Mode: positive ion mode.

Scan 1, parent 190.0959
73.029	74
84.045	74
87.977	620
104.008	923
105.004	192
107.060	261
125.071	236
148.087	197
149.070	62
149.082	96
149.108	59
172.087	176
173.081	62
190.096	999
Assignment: Fragments with one fitting formula: 107.060 C6H7N2+, 84.045 C4H6NO+. It comes off at 7.6 min.

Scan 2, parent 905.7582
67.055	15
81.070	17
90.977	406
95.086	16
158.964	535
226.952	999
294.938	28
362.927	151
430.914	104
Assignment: Ion formula C57H102NaO6+; adduct and structure open. This ion alone may not settle the call. Some main peaks are unassigned, so the spectrum may be mixed. It comes off at 7.7 min.

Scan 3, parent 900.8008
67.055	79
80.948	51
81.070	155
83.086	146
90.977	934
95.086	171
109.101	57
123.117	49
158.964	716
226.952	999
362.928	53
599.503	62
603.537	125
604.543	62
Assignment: Fragments: 95.086 C7H11+, 81.070 C6H9+. Ion formula C57H106NO6+; adduct and structure open. Some main peaks are unassigned, so the spectrum may be mixed. It comes off at 7.7 min.

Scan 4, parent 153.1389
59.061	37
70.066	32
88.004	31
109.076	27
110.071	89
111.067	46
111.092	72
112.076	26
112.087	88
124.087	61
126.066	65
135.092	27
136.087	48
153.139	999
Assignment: Peaks explained: 111.092 C6H11N2+, 59.061 C2H7N2+. Tentative composition C9H17N2+. It comes off at 7.6 min.

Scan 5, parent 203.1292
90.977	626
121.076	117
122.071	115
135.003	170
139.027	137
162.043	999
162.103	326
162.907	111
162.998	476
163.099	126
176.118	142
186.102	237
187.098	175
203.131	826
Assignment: Precursor loses NH3 to 186.102, HCN to 176.118. It comes off at 7.6 min.

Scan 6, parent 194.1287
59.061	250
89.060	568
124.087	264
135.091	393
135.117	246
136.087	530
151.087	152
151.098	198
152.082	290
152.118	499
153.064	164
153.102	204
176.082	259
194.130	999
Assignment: Tentative composition C10H16N3O+. This scan alone may not settle the call. It comes off at 7.6 min.

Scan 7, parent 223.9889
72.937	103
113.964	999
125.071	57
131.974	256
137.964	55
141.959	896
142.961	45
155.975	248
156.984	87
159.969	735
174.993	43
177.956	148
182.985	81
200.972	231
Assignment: Likely inorganic or metal-containing ion. It comes off at 7.7 min.

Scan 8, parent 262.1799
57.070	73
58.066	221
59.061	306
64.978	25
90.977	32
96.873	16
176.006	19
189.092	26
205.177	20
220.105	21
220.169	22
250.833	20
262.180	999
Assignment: Ion formula C16H24NO2+; adduct and structure open. This scan alone may not settle the call. It comes off at 7.6 min.

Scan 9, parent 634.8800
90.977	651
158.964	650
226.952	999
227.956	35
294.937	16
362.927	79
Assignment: Likely inorganic or metal-containing ion. It comes off at 7.7 min.

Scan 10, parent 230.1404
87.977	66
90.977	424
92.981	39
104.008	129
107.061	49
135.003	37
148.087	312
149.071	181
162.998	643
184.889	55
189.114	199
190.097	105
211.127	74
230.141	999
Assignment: Ion formula C12H16N5+; adduct and structure open. This scan alone may not settle the call. It comes off at 7.5 min.

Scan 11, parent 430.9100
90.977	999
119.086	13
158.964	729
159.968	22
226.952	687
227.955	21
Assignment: Likely inorganic or metal-containing ion. It comes off at 7.5 min.

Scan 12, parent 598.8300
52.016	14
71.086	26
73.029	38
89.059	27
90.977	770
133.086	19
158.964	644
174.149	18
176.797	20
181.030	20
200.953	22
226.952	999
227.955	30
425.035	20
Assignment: Likely inorganic or metal-containing ion. It comes off at 7.7 min.

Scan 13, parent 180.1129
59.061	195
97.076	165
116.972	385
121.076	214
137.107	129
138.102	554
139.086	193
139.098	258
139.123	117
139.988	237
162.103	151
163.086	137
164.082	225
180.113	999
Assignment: Fragments: 164.082 C8H10N3O+, 138.102 C7H12N3+, 121.076 C7H9N2+. Tentative composition C9H14N3O+. It comes off at 7.6 min.

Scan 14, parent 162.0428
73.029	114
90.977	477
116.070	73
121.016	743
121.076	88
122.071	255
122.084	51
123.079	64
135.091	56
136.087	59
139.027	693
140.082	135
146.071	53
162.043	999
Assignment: Not annotated. It comes off at 7.5 min.

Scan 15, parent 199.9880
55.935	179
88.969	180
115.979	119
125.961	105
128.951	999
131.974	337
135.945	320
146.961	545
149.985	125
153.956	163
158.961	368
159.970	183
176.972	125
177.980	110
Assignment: Likely inorganic or metal-containing ion. It comes off at 7.8 min.

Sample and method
Species: Rattus norvegicus
Acquired on: Q Exactive
Study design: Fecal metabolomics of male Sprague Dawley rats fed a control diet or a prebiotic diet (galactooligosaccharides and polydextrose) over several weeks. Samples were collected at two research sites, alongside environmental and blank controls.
Material: feces
Study: ONR RatStudy
